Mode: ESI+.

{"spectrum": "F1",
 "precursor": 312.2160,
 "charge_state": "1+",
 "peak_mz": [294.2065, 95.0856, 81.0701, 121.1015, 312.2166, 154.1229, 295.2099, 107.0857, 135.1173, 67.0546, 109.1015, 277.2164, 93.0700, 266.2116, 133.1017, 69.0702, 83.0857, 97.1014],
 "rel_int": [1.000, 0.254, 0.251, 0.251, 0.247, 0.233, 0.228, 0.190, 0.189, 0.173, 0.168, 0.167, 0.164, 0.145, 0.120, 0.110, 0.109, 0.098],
 "assignment": ["C17H28NO3+ (H2O lost)", "C7H11+", "C6H9+", "C9H13+ (C8H17NO4 lost)", "C17H30NO4+ precursor", "C9H16NO+ (C8H14O3 lost)", "", "C8H11+", "C10H15+ (C7H15NO4 lost)", "C5H7+", "C8H13+", "", "C7H9+", "C16H28NO2+ (CH2O2 lost)", "C10H13+ (C7H17NO4 lost)", "C5H9+", "C6H11+", "C7H13+"]}
Best ion formula, uncertain: C17H30NO4+. Retention 213 s.

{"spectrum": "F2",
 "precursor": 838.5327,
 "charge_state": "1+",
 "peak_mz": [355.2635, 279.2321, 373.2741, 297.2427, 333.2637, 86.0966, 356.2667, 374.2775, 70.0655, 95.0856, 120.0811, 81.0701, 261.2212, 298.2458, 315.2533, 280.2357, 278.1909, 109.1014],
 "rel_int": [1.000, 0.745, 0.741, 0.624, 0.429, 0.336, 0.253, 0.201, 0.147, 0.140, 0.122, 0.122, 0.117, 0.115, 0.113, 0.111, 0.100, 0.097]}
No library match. No formula scored well. Low-mass fragments fit 120.0811 C8H10N+, 109.1014 C8H13+, 95.0856 C7H11+, 86.0966 C5H12N+, 81.0701 C6H9+, 70.0655 C4H8N+. Commonly read as 86.0966 (leucine or isoleucine immonium), though other structures fit. Retention 223 s.

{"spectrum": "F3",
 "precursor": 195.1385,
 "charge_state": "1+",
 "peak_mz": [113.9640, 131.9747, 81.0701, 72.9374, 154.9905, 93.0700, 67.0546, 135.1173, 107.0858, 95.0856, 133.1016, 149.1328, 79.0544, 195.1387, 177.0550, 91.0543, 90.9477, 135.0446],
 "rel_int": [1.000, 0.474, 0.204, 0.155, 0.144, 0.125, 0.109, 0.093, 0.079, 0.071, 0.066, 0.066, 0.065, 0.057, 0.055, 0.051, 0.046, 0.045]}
C12H19O2+; most likely C12H18O2 as [M+H]+. No structure assigned. Much of the strong signal is not assigned to this ion. Retention 226 s.

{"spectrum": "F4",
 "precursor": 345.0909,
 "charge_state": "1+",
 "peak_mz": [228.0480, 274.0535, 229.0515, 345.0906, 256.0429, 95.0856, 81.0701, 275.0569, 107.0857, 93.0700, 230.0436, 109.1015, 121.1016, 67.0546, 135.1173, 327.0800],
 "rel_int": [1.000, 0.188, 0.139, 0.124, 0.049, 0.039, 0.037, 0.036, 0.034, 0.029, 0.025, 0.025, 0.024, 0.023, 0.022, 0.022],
 "assignment": ["C13H10NOS+ (C4H7NO3 lost)", "C14H12NO3S+ (C3H5NO lost)", "", "C17H17N2O4S+ precursor", "C14H10NO2S+ (C3H7NO2 lost)", "", "", "", "", "", "", "", "", "", "", ""]}
C17H17N2O4S+; most likely C17H16N2O4S as [M+H]+. No structure assigned. This scan alone may not settle the call. Retention 229 s.

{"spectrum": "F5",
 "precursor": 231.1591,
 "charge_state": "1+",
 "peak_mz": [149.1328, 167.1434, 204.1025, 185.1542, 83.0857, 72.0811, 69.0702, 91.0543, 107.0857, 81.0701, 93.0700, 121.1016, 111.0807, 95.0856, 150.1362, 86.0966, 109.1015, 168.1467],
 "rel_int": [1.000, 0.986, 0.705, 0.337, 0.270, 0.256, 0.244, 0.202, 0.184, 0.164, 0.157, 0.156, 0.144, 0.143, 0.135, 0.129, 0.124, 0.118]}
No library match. No formula scored well. Precursor loses CH2O2 to 185.1542, CH2O2 + H2O to 167.1434. Low-mass fragments fit 167.1434 C11H19O+, 111.0807 C7H11O+, 109.1015 C8H13+, 95.0856 C7H11+, 86.0966 C5H12N+, 83.0857 C6H11+, 81.0701 C6H9+, 72.0811 C4H10N+, 69.0702 C5H9+. Retention 229 s.

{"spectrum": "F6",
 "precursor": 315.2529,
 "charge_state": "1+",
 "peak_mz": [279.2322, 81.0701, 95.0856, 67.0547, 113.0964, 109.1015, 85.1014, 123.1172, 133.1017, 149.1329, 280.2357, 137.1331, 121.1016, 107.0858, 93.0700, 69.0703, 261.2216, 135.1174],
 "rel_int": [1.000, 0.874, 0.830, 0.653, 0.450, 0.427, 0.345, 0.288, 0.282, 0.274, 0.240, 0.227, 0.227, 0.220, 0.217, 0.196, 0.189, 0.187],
 "assignment": ["C18H31O2+ (2 H2O lost)", "C6H9+", "C7H11+", "C5H7+", "C7H13O+", "C8H13+", "C6H13+", "C9H15+ (C9H20O4 lost)", "C10H13+ (C8H22O4 lost)", "C11H17+ (C7H18O4 lost)", "", "C10H17+ (C8H18O4 lost)", "C9H13+ (C9H22O4 lost)", "C8H11+", "C7H9+", "C5H9+", "C18H29O+ (3 H2O lost)", "C10H15+ (C8H20O4 lost)"]}
C18H35O4+; most likely C18H34O4 as [M+H]+. No structure assigned. Class: Fatty Acyls. Retention 234 s.

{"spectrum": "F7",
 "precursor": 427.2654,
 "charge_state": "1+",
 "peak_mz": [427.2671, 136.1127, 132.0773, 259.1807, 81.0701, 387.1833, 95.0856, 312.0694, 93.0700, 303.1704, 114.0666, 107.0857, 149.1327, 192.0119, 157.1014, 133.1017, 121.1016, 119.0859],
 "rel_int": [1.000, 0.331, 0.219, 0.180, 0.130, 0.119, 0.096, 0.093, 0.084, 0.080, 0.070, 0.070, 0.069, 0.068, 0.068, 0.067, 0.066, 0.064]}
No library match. No formula scored well. Low-mass fragments fit 157.1014 C12H13+, 149.1327 C11H17+, 136.1127 C9H14N+, 133.1017 C10H13+, 121.1016 C9H13+, 119.0859 C9H11+, 114.0666 C4H8N3O+, 107.0857 C8H11+, 95.0856 C7H11+, 93.0700 C7H9+, 81.0701 C6H9+. Retention 236 s.

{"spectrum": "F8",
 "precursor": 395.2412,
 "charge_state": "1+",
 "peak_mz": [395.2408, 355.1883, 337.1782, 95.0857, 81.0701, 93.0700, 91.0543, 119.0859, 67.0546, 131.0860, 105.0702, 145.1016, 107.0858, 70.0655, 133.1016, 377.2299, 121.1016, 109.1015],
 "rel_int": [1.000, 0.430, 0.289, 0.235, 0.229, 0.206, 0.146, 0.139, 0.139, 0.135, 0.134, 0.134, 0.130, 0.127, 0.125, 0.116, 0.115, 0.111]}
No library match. No formula scored well. Low-mass fragments fit 145.1016 C11H13+, 133.1016 C10H13+, 131.0860 C10H11+, 121.1016 C9H13+, 119.0859 C9H11+, 109.1015 C8H13+, 107.0858 C8H11+, 105.0702 C8H9+, 95.0857 C7H11+, 93.0700 C7H9+, 91.0543 C7H7+, 81.0701 C6H9+, 70.0655 C4H8N+, 67.0546 C5H7+. Commonly read as 91.0543 (benzyl or tropylium), 70.0655 (proline immonium), though other structures fit. Retention 237 s.

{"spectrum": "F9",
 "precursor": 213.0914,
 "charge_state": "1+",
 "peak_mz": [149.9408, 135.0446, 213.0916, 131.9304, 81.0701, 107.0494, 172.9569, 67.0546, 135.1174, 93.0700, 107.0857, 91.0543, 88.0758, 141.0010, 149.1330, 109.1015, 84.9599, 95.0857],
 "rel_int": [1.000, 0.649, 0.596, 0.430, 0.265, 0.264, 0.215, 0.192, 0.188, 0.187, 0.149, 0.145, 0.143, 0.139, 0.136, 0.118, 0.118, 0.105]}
C14H13O2+; most likely C14H12O2 as [M+H]+. No structure assigned. Retention 245 s.

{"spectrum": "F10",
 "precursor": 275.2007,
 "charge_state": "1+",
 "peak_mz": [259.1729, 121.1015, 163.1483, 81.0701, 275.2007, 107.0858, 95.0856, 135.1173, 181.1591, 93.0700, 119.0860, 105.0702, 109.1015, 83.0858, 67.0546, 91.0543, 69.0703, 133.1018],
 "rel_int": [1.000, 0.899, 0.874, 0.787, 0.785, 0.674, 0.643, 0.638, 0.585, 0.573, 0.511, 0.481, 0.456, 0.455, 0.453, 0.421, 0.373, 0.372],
 "assignment": ["", "C9H13+ (C9H14O2 lost)", "C12H19+ (C6H8O2 lost)", "C6H9+ (C12H18O2 lost)", "C18H27O2+ precursor", "C8H11+ (C10H16O2 lost)", "C7H11+ (C11H16O2 lost)", "C10H15+ (C8H12O2 lost)", "C12H21O+ (C6H6O lost)", "C7H9+ (C11H18O2 lost)", "C9H11+ (C9H16O2 lost)", "C8H9+ (C10H18O2 lost)", "C8H13+ (C10H14O2 lost)", "C6H11+ (C12H16O2 lost)", "C5H7+", "C7H7+ (C11H20O2 lost)", "C5H9+", "C10H13+ (C8H14O2 lost)"]}
Ion formula C18H27O2+; adduct and structure open. Retention 247 s.

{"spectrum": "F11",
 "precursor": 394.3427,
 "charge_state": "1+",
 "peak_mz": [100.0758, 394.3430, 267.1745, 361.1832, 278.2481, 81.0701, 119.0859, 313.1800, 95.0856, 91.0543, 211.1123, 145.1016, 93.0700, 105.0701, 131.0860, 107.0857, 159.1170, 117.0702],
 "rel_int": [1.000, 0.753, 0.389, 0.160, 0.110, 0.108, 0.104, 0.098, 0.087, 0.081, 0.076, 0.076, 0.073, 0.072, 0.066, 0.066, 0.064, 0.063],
 "assignment": ["C5H10NO+", "C23H44N3O2+ precursor", "", "", "C18H32NO+ (C5H12N2O lost)", "C6H9+", "C9H11+", "", "C7H11+", "C7H7+", "C15H15O+ (C8H29N3O lost)", "C11H13+", "C7H9+", "C8H9+", "C10H11+", "C8H11+", "C12H15+", "C9H9+"]}
C23H44N3O2+; most likely C23H43N3O2 as [M+H]+. No structure assigned. Retention 255 s.
Possible structures for C23H43N3O2 [M+H]+ (probability): CCCCCC=CCC=CCCCC(=O)NCCCCNCCCNC(C)=O (in silico), p=14%; not listed, p=86%

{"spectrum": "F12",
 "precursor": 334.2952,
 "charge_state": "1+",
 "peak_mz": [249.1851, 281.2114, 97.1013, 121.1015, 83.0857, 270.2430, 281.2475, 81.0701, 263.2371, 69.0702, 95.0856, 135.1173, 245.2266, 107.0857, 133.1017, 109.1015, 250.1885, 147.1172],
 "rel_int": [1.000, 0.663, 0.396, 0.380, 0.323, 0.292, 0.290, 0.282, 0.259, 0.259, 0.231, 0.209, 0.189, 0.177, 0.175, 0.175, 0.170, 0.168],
 "assignment": ["", "", "C7H13+", "C9H13+", "C6H11+", "C16H32NO2+ (C2H8O2 lost)", "C18H33O2+ (2 H2O + NH3 lost)", "C6H9+", "C18H31O+ (H9NO3 lost)", "C5H9+", "C7H11+", "C10H15+ (C8H25NO4 lost)", "C18H29+ (H11NO4 lost)", "C8H11+", "C10H13+", "C8H13+", "", "C11H15+ (C7H25NO4 lost)"]}
Ion formula C18H40NO4+; adduct and structure open. Retention 268 s.

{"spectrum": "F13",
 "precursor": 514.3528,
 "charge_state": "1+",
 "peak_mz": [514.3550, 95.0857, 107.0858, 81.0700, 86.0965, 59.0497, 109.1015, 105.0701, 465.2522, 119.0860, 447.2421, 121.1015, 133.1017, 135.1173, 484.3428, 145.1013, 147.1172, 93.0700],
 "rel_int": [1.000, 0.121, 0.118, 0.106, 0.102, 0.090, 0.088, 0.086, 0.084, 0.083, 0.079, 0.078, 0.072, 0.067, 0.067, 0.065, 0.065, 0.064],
 "assignment": ["C31H48NO5+ precursor", "C7H11+", "C8H11+", "C6H9+", "C5H12N+", "C3H7O+", "C8H13+", "C8H9+", "", "C9H11+", "", "C9H13+", "C10H13+", "C10H15+", "C30H46NO4+ (CH2O lost)", "C11H13+", "C11H15+", "C7H9+"]}
Best ion formula, uncertain: C31H48NO5+. Retention 269 s.
Possible structures for C31H44O5 [M+NH4]+ (probability): Coronalolide methyl ester, C=C1C(=O)OC2CC3C4(C)CCC(C(C)CCC=C(C)C=O)C4(C)CCC34CC4(CCC(=O)OC)C12, p=21%; not listed, p=79%

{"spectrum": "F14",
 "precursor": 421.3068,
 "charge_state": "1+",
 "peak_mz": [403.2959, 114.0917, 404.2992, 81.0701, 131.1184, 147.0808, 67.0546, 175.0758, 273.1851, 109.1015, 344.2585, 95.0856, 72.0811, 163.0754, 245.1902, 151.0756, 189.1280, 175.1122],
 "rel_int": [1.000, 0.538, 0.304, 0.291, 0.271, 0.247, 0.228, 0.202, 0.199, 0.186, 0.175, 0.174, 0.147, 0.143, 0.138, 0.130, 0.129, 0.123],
 "assignment": ["C24H39N2O3+ (H2O lost)", "C6H12NO+", "", "C6H9+", "C6H15N2O+", "C10H11O+", "C5H7+", "C11H11O2+", "C18H25O2+ (C6H16N2O2 lost)", "C8H13+", "C22H34NO2+ (C2H7NO2 lost)", "C7H11+", "C4H10N+", "C10H11O2+", "C17H25O+ (C7H16N2O3 lost)", "C9H11O2+", "C13H17O+", "C12H15O+"]}
C24H41N2O4+; most likely C24H40N2O4 as [M+H]+. No structure assigned. Retention 273 s.

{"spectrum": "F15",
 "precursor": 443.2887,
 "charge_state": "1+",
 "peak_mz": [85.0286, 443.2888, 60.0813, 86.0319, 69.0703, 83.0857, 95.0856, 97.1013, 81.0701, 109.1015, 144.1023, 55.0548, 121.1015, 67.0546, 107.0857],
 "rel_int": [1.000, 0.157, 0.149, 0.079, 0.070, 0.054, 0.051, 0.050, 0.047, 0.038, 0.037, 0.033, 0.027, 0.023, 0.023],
 "assignment": ["C4H5O2+", "C24H40N2NaO4+ precursor", "C3H10N+", "", "C5H9+", "C6H11+", "C7H11+", "C7H13+", "C6H9+", "", "", "", "", "", ""]}
C24H40N2NaO4+; most likely C24H40N2O4 as [M+Na]+. No structure assigned. This ion alone may not settle the call. Retention 274 s.

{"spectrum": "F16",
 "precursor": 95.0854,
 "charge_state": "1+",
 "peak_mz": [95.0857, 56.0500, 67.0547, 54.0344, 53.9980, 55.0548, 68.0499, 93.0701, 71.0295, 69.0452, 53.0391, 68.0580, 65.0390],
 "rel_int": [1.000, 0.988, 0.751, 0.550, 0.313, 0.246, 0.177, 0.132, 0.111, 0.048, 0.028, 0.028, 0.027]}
Ion formula C7H11+; adduct and structure open. Retention 278 s.

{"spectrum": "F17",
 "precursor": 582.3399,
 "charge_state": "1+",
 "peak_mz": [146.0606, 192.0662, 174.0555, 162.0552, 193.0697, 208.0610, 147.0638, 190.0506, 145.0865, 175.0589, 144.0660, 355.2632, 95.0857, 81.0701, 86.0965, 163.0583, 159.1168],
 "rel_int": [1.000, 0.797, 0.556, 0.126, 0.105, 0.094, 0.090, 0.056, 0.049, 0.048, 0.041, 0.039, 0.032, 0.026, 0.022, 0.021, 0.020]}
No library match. Candidate ion formulas, none certain: C29H48N3O9+ 0.09. Retention 291 s.

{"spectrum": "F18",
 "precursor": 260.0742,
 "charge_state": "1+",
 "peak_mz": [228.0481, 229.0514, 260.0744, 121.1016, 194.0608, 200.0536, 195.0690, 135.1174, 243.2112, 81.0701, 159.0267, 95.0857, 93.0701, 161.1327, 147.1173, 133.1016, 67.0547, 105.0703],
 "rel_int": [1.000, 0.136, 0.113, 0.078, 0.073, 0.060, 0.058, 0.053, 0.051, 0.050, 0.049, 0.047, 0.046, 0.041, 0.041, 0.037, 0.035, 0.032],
 "assignment": ["C13H10NOS+ (CH4O lost)", "", "C14H14NO2S+ precursor", "", "C13H8NO+ (CH6OS lost)", "C12H10NS+ (C2H4O2 lost)", "", "", "", "C6H9+ (C8H5NO2S lost)", "C10H7S+ (C4H7NO2 lost)", "", "C7H9+ (C7H5NO2S lost)", "", "", "", "", ""]}
C14H14NO2S+; most likely C14H13NO2S as [M+H]+. No structure assigned. Retention 294 s.

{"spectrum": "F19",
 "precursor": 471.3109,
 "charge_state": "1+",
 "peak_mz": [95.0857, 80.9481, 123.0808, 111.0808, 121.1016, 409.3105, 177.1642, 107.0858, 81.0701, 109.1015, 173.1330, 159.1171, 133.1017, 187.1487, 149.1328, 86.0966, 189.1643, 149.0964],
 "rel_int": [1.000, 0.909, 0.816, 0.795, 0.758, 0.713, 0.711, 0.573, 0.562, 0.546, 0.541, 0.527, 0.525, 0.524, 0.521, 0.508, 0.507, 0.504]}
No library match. No formula scored well. Low-mass fragments fit 173.1330 C13H17+, 159.1171 C12H15+, 149.1328 C11H17+, 149.0964 C10H13O+, 133.1017 C10H13+, 123.0808 C8H11O+, 121.1016 C9H13+, 111.0808 C7H11O+, 109.1015 C8H13+, 107.0858 C8H11+, 95.0857 C7H11+, 86.0966 C5H12N+, 81.0701 C6H9+. Commonly read as 86.0966 (leucine or isoleucine immonium), though other structures fit. Retention 295 s.

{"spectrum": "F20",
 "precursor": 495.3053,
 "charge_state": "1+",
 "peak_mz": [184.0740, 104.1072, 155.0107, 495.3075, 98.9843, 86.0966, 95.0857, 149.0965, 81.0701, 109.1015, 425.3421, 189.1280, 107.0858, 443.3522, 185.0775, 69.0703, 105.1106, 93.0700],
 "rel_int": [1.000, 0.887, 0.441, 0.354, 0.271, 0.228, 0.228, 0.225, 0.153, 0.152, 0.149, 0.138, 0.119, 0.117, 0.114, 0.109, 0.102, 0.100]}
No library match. No formula scored well. Low-mass fragments fit 149.0965 C10H13O+, 109.1015 C8H13+, 107.0858 C8H11+, 104.1072 C5H14NO+, 95.0857 C7H11+, 93.0700 C7H9+, 86.0966 C5H12N+, 81.0701 C6H9+, 69.0703 C5H9+. Commonly read as 104.1072 (choline), though other structures fit. Retention 298 s.

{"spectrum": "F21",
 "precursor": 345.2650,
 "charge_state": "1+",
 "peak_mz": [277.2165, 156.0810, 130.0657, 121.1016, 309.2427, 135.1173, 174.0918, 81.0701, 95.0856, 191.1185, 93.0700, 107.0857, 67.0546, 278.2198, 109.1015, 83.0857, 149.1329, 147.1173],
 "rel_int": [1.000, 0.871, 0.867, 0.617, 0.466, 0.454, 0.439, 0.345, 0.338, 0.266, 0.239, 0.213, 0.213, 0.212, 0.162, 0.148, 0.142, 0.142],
 "assignment": ["C18H29O2+ (CH8O3 lost)", "", "", "C9H13+", "C19H33O3+ (2 H2O lost)", "C10H15+", "", "C6H9+", "C7H11+", "", "C7H9+", "C8H11+", "C5H7+", "", "C8H13+", "C6H11+", "C11H17+ (C8H20O5 lost)", "C11H15+ (C8H22O5 lost)"]}
A weak lead: FA 18:1;O3 methyl ester, C19H36O5, [M+H]+. Retention 299 s.

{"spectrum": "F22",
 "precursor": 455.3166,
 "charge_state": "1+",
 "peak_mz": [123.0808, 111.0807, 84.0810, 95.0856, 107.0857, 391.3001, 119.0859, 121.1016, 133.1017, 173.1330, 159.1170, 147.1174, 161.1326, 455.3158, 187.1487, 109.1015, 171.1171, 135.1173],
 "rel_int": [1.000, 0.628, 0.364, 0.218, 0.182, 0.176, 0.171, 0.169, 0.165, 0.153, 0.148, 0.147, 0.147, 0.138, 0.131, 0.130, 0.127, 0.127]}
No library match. No formula scored well. Precursor loses CH2O2 + H2O to 391.3001. Low-mass fragments fit 173.1330 C13H17+, 171.1171 C13H15+, 161.1326 C12H17+, 159.1170 C12H15+, 147.1174 C11H15+, 135.1173 C10H15+, 133.1017 C10H13+, 123.0808 C8H11O+, 121.1016 C9H13+, 119.0859 C9H11+, 111.0807 C7H11O+, 109.1015 C8H13+, 107.0857 C8H11+, 95.0856 C7H11+, 84.0810 C5H10N+. Commonly read as 84.0810 (lysine or pipecolate immonium), though other structures fit. Retention 301 s.

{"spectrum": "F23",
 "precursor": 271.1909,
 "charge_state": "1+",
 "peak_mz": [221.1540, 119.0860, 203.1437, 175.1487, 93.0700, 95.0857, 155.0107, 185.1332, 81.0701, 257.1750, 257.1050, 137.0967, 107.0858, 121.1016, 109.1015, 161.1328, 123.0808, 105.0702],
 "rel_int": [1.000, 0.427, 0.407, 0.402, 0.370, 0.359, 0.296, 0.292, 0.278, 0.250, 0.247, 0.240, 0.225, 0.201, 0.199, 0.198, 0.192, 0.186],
 "assignment": ["C14H21O2+ (CH6O2 lost)", "C9H11+ (C6H16O4 lost)", "C14H19O+ (CH8O3 lost)", "C13H19+ (C2H8O4 lost)", "C7H9+ (C8H18O4 lost)", "C7H11+ (C8H16O4 lost)", "", "C14H17+ (CH10O4 lost)", "C6H9+ (C9H18O4 lost)", "C14H25O4+ (CH2 lost)", "", "C9H13O+ (C6H14O3 lost)", "C8H11+ (C7H16O4 lost)", "C9H13+ (C6H14O4 lost)", "C8H13+ (C7H14O4 lost)", "C12H17+ (C3H10O4 lost)", "C8H11O+ (C7H16O3 lost)", "C8H9+ (C7H18O4 lost)"]}
A weak lead: FA 14:2;O2 methyl ester, C15H26O4, [M+H]+. Retention 301 s.

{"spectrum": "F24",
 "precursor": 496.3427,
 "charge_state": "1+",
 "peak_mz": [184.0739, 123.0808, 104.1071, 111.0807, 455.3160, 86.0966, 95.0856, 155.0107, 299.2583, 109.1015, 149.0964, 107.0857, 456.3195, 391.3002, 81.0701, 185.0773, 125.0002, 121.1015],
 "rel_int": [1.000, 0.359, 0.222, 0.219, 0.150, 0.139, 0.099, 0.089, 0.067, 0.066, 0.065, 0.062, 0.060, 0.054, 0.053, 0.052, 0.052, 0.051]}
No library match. Candidate ion formulas, none certain: C31H46NO4+ 0.85. The first would be C31H45NO4 as [M+H]+. Under C31H46NO4+: fragment formulas: 455.3160 C29H43O4+, 391.3002 C28H39O+, 299.2583 C18H35O3+, 149.0964 C10H13O+, 123.0808 C8H11O+, 121.1015 C9H13+, 111.0807 C7H11O+, 109.1015 C8H13+, 107.0857 C8H11+, 104.1071 C5H14NO+, 95.0856 C7H11+, 86.0966 C5H12N+, 81.0701 C6H9+. Retention 306 s.

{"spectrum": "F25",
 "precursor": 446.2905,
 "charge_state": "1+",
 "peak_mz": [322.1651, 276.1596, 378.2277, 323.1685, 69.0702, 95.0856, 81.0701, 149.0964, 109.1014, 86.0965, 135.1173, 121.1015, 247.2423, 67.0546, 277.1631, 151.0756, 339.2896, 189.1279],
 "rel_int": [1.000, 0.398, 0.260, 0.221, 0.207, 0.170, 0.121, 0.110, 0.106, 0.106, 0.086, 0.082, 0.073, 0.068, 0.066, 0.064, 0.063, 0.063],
 "assignment": ["C17H24NO5+ (C9H16 lost)", "C16H22NO3+ (C10H18O2 lost)", "C21H32NO5+ (C5H8 lost)", "", "C5H9+", "C7H11+", "C6H9+", "C10H13O+", "C8H13+", "C5H12N+", "C10H15+", "C9H13+", "C18H31+ (C8H9NO5 lost)", "C5H7+", "", "C9H11O2+", "", "C13H17O+"]}
C26H40NO5+; most likely C26H39NO5 as [M+H]+. No structure assigned. Retention 317 s.

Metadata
Species: Mus musculus
Acquired on: Q-Exactive
Material: feces
Project: assorted dataset
Accession: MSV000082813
